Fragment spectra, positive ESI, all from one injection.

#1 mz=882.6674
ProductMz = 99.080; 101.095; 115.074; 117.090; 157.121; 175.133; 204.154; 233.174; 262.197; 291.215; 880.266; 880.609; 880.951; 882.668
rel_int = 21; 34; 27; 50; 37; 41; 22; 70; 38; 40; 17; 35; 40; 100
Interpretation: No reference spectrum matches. No confident formula. Observed at 9.4 min.

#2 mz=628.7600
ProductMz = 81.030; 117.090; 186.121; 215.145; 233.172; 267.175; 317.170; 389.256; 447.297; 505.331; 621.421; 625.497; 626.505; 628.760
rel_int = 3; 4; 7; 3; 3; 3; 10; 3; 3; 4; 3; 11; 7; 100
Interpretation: Reads as inorganic or metal-containing ion. A better scan would help confirm this. Confidence 0.64. Observed at 9.6 min.

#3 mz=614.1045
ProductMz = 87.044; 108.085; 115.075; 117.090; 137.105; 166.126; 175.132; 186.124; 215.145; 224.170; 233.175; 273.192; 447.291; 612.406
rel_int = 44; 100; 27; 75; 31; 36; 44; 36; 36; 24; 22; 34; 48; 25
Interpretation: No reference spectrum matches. No confident formula. Small ions: 115.075 C6H11O2+, 87.044 C4H7O2+. Observed at 9.6 min.

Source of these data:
Source: Homo sapiens
Mass spectrometer: maXis
Study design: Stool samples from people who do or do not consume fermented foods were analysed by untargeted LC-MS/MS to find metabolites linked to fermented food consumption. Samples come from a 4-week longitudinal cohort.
This injection: material: feces
Project: Danone fermentation study
Tags: fecal, fermentation, fermented foods
